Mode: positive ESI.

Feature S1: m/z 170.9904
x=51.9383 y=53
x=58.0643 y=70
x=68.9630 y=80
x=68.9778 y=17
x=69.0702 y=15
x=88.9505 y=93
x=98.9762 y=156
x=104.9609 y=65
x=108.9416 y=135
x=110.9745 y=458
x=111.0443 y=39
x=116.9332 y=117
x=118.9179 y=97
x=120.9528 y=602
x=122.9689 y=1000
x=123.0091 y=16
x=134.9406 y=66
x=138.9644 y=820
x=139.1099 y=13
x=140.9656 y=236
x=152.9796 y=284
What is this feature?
Likely inorganic or metal-containing ion. (p = 0.80). Retention time: 1.6 min.

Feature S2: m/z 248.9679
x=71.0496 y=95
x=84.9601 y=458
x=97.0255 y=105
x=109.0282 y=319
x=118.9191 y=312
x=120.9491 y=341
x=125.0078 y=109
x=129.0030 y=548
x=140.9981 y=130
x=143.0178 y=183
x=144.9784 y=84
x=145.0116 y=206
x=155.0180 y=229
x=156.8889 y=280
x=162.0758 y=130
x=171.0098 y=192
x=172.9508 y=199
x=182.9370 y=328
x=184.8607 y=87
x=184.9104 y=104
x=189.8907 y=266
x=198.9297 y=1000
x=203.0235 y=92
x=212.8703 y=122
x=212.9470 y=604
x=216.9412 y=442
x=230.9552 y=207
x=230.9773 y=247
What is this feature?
Losses from the precursor: H2O to 230.9552, CH4O to 216.9412, 2 H2O to 212.9470. Retention time: 1.7 min.

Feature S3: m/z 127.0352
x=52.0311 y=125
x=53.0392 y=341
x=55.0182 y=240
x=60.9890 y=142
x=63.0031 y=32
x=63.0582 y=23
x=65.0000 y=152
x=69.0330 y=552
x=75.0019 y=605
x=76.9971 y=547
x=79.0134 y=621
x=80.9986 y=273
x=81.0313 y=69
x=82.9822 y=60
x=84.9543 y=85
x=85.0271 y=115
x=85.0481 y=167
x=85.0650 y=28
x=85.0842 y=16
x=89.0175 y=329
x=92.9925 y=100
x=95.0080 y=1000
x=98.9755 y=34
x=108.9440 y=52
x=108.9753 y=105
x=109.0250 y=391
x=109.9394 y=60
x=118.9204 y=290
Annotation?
Likely magnesium adduct ion: MgC3H7N2O2+. (p = 0.71). Retention time: 1.7 min.

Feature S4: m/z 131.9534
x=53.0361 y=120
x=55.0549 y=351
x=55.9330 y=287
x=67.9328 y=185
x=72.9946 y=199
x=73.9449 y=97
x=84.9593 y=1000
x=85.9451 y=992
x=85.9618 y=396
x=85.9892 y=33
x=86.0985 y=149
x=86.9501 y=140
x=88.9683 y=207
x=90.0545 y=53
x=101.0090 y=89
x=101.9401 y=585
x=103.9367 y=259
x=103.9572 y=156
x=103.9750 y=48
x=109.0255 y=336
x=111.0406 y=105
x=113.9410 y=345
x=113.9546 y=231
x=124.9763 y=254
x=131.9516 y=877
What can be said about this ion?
Likely inorganic or metal-containing ion. (p = 0.80). Retention time: 1.7 min.

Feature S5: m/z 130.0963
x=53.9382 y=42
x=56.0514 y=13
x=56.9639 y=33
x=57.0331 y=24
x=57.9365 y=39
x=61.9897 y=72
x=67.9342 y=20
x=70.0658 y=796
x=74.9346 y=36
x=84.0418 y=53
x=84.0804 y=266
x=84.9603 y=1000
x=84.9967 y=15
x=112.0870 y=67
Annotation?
Tentative composition C5H12N3O+. Retention time: 1.8 min.

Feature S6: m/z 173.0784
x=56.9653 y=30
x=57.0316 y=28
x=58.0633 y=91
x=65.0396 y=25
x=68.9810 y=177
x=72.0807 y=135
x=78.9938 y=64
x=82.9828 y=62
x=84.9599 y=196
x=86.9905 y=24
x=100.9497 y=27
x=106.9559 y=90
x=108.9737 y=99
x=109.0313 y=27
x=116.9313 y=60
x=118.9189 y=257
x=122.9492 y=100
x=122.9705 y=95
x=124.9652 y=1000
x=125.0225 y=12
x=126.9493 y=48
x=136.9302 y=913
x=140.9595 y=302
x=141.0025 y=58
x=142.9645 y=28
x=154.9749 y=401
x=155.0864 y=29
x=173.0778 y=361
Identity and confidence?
No confident match or formula. Retention time: 1.8 min.

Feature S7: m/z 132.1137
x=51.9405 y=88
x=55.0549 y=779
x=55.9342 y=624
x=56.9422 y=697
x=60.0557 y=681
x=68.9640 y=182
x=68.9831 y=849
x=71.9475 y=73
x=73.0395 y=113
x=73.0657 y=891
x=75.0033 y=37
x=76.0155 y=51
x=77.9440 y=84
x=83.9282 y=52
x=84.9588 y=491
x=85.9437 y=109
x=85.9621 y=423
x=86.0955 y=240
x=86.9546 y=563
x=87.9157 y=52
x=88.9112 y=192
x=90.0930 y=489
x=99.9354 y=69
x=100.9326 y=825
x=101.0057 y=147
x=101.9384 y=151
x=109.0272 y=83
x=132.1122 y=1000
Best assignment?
Ion C5H14N3O+, likely [M+H]+ of C5H13N3O; structure open. Much of the strong signal is not assigned to this ion. Retention time: 1.8 min.

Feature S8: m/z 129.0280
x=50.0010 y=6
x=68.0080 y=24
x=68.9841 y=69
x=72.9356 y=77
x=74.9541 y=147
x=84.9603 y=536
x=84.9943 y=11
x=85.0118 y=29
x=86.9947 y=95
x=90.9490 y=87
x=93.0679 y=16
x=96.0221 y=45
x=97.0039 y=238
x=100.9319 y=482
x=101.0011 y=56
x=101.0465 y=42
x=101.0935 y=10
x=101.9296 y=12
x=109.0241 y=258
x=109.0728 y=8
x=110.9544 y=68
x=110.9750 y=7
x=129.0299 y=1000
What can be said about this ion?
Likely inorganic or metal-containing ion. (p = 0.80). Retention time: 1.8 min.

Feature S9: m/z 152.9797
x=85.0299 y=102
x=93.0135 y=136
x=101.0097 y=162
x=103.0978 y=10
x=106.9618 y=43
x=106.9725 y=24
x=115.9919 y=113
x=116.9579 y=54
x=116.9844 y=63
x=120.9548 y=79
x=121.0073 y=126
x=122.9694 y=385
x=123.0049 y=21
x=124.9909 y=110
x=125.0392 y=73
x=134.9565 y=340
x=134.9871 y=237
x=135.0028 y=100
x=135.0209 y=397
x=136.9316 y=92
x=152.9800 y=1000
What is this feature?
Losses from the precursor: CH2O to 122.9694, 2 H2O to 116.9579. Retention time: 1.9 min.

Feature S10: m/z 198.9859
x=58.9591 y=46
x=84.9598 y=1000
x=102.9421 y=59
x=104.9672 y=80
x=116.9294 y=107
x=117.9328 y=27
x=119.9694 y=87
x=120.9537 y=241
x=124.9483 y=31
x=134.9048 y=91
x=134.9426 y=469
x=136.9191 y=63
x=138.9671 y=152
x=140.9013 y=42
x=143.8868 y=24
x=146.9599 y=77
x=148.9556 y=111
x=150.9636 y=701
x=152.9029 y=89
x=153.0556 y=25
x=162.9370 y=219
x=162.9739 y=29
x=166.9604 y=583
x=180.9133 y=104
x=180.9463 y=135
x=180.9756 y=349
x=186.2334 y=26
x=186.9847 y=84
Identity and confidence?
Likely inorganic or metal-containing ion. (p = 0.80). Retention time: 1.9 min.

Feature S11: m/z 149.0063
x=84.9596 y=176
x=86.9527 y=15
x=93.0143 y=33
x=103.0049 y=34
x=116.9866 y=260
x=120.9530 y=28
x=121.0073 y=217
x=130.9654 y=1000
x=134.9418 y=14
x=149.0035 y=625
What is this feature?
Likely inorganic or metal-containing ion. (p = 0.80). Retention time: 1.9 min.

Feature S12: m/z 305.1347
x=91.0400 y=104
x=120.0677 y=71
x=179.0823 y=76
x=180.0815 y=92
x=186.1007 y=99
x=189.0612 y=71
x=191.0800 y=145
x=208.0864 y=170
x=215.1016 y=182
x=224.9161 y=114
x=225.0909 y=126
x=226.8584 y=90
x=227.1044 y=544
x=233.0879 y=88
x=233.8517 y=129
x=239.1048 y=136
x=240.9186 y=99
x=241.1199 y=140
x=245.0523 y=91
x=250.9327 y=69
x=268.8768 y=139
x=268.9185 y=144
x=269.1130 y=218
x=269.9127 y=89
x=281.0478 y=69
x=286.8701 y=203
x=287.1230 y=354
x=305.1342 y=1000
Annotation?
Losses from the precursor: H2O to 287.1230, 2 H2O to 269.1130, CH2O2 + H2O to 241.1199. Formula candidates: C12H21N2O7+ (60% of fragment height). The first would be C12H20N2O7 as [M+H]+. If C12H21N2O7+: fragment formulas: 287.1230 C12H19N2O6+, 269.1130 C12H17N2O5+, 241.1199 C11H17N2O4+, 239.1048 C11H15N2O4+, 227.1044 C10H15N2O4+, 215.1016 C9H15N2O4+, 191.0800 C10H11N2O2+, 179.0823 C9H11N2O2+, 91.0400 C3H7O3+. Retention time: 1.9 min.

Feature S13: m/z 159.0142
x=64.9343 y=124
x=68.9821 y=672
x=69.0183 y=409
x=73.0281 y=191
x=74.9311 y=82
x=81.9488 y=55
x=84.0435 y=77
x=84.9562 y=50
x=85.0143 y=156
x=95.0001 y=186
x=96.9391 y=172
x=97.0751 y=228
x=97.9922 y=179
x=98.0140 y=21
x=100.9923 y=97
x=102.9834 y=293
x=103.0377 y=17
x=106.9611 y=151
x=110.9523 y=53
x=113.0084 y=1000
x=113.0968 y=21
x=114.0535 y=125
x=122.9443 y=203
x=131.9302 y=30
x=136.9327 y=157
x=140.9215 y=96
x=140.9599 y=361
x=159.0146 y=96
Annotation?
Losses from the precursor: CH2O2 to 113.0084, C2H2O3 to 85.0143. Retention time: 1.9 min.

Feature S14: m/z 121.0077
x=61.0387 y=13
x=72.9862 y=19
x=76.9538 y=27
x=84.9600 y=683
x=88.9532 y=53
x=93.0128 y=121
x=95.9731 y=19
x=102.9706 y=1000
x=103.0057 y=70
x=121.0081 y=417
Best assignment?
Likely inorganic or metal-containing ion. (p = 0.80). Retention time: 2.0 min.

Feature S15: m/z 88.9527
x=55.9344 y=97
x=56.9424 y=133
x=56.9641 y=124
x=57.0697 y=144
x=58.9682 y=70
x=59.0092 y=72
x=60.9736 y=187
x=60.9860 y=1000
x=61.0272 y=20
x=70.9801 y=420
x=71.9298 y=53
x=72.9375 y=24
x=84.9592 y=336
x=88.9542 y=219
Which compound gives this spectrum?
Likely inorganic or metal-containing ion. (p = 0.80). Retention time: 2.1 min.

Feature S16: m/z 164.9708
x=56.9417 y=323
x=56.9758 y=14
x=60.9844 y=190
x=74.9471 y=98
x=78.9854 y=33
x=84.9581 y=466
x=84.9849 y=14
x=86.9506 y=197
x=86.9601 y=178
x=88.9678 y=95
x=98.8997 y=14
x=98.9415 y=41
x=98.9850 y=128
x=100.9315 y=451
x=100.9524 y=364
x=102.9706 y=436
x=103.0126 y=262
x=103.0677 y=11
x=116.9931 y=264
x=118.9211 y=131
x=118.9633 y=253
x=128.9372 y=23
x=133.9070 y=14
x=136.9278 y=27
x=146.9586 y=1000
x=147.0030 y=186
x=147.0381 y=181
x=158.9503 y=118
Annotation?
Likely inorganic or metal-containing ion. (p = 0.80). Retention time: 2.1 min.

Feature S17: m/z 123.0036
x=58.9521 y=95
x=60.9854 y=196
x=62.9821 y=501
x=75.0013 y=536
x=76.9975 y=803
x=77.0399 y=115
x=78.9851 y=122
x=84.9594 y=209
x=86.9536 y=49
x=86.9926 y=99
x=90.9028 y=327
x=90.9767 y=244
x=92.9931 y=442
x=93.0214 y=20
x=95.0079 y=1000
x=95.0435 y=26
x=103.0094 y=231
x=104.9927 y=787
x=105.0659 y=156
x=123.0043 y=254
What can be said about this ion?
Losses from the precursor: H2O to 104.9927, CO to 95.0079, CH2O2 to 76.9975, C2H4O2 to 62.9821. Retention time: 2.1 min.

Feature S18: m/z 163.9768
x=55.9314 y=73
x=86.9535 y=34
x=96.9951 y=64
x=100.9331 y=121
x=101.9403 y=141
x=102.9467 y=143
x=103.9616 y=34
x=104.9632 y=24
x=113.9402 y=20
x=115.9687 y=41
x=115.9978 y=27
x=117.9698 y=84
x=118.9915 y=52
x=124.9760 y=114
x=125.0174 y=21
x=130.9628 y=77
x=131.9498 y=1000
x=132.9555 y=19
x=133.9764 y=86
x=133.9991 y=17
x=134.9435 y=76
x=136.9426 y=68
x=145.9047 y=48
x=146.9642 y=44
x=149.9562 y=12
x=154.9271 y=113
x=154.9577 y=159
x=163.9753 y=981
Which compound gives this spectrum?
Likely inorganic or metal-containing ion. This scan alone may not settle the call. (p = 0.76). Retention time: 2.2 min.

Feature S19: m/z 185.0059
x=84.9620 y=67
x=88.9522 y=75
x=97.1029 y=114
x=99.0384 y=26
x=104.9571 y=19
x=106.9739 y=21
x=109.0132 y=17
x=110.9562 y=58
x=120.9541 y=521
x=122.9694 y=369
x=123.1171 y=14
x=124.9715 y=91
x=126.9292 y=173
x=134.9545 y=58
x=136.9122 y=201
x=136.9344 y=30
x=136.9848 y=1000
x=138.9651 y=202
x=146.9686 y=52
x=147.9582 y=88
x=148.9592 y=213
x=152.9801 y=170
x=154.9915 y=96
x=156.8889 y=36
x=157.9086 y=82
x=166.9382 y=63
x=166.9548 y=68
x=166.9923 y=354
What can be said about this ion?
Likely inorganic or metal-containing ion. (p = 0.80). Retention time: 2.2 min.

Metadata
Acquired on: 6545 Q-TOF LC/MS
Sample metadata: run type: blank
Title: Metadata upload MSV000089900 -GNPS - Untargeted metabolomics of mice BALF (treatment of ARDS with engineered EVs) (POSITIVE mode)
